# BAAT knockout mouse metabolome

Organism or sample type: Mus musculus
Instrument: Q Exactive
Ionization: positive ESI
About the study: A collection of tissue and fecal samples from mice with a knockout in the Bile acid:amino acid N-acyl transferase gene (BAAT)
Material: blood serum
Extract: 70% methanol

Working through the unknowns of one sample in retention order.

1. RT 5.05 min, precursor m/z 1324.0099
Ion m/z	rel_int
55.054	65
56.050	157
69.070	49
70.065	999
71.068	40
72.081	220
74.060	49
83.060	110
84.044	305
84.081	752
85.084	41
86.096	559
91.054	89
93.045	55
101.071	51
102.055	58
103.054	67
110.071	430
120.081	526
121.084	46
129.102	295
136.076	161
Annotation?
By mass alone: 136.076 C8H10NO+, 129.102 C6H13N2O+, 110.071 C5H8N3+, 103.054 C8H7+, 102.055 C4H8NO2+, 101.071 C4H9N2O+, 93.045 C5H5N2+, 91.054 C7H7+, 86.096 C5H12N+, 84.081 C5H10N+, 84.044 C4H6NO+, 83.060 C4H7N2+, 72.081 C4H10N+, 70.065 C4H8N+, 56.050 C3H6N+, 55.054 C4H7+. Formula: undetermined. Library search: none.

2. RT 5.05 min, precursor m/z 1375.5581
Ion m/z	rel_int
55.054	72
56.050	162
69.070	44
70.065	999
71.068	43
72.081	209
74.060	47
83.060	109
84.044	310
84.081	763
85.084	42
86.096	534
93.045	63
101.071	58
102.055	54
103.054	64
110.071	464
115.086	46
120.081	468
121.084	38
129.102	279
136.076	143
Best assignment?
By mass alone: 136.076 C8H10NO+, 129.102 C6H13N2O+, 110.071 C5H8N3+, 103.054 C8H7+, 102.055 C4H8NO2+, 101.071 C4H9N2O+, 93.045 C5H5N2+, 86.096 C5H12N+, 84.081 C5H10N+, 84.044 C4H6NO+, 83.060 C4H7N2+, 72.081 C4H10N+, 70.065 C4H8N+, 56.050 C3H6N+, 55.054 C4H7+. Formula: undetermined. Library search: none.

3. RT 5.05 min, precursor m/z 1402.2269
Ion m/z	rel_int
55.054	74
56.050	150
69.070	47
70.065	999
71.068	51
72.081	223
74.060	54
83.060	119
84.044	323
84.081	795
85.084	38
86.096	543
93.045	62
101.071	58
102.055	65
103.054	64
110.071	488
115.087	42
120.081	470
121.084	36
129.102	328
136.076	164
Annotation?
By mass alone: 136.076 C8H10NO+, 129.102 C6H13N2O+, 110.071 C5H8N3+, 103.054 C8H7+, 102.055 C4H8NO2+, 101.071 C4H9N2O+, 93.045 C5H5N2+, 86.096 C5H12N+, 84.081 C5H10N+, 84.044 C4H6NO+, 83.060 C4H7N2+, 74.060 C3H8NO+, 72.081 C4H10N+, 70.065 C4H8N+, 56.050 C3H6N+, 55.054 C4H7+. Formula: undetermined. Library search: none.

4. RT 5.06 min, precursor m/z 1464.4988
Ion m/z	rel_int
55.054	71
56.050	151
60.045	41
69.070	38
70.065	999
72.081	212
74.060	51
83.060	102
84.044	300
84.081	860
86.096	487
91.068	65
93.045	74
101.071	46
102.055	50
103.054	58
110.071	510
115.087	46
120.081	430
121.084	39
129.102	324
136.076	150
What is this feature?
By mass alone: 136.076 C8H10NO+, 129.102 C6H13N2O+, 110.071 C5H8N3+, 103.054 C8H7+, 93.045 C5H5N2+, 86.096 C5H12N+, 84.081 C5H10N+, 84.044 C4H6NO+, 83.060 C4H7N2+, 74.060 C3H8NO+, 72.081 C4H10N+, 70.065 C4H8N+, 56.050 C3H6N+, 55.054 C4H7+. Formula: undetermined. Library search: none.

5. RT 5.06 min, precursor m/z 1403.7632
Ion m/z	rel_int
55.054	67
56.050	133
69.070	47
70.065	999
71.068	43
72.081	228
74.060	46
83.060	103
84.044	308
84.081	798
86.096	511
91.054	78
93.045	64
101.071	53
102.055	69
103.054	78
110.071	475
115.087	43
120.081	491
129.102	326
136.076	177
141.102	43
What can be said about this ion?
By mass alone: 136.076 C8H10NO+, 129.102 C6H13N2O+, 110.071 C5H8N3+, 103.054 C8H7+, 102.055 C4H8NO2+, 101.071 C4H9N2O+, 93.045 C5H5N2+, 91.054 C7H7+, 86.096 C5H12N+, 84.081 C5H10N+, 84.044 C4H6NO+, 83.060 C4H7N2+, 72.081 C4H10N+, 70.065 C4H8N+, 56.050 C3H6N+, 55.054 C4H7+. Formula: undetermined. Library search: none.

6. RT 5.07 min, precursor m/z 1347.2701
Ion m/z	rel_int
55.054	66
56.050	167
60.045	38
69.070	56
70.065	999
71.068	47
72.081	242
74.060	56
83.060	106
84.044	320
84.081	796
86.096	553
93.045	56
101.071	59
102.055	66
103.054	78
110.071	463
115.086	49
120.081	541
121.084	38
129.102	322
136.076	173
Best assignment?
By mass alone: 136.076 C8H10NO+, 129.102 C6H13N2O+, 110.071 C5H8N3+, 103.054 C8H7+, 102.055 C4H8NO2+, 101.071 C4H9N2O+, 93.045 C5H5N2+, 86.096 C5H12N+, 84.081 C5H10N+, 84.044 C4H6NO+, 83.060 C4H7N2+, 74.060 C3H8NO+, 72.081 C4H10N+, 70.065 C4H8N+, 69.070 C5H9+, 56.050 C3H6N+, 55.054 C4H7+. Formula: undetermined. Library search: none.

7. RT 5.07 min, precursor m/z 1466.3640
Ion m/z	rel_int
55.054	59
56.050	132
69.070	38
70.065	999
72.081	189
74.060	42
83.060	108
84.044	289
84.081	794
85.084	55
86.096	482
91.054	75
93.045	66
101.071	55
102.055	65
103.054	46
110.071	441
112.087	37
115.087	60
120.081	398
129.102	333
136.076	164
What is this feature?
By mass alone: 136.076 C8H10NO+, 129.102 C6H13N2O+, 115.087 C5H11N2O+, 110.071 C5H8N3+, 102.055 C4H8NO2+, 101.071 C4H9N2O+, 93.045 C5H5N2+, 91.054 C7H7+, 86.096 C5H12N+, 84.081 C5H10N+, 84.044 C4H6NO+, 83.060 C4H7N2+, 72.081 C4H10N+, 70.065 C4H8N+, 56.050 C3H6N+, 55.054 C4H7+. Formula: undetermined. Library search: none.

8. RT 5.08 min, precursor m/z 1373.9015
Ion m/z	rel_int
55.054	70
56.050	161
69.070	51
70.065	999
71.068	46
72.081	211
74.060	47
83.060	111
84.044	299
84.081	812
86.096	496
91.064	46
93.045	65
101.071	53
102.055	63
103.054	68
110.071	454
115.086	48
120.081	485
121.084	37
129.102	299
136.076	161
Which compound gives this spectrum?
By mass alone: 136.076 C8H10NO+, 129.102 C6H13N2O+, 110.071 C5H8N3+, 103.054 C8H7+, 102.055 C4H8NO2+, 101.071 C4H9N2O+, 93.045 C5H5N2+, 86.096 C5H12N+, 84.081 C5H10N+, 84.044 C4H6NO+, 83.060 C4H7N2+, 72.081 C4H10N+, 70.065 C4H8N+, 69.070 C5H9+, 56.050 C3H6N+, 55.054 C4H7+. Formula: undetermined. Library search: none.
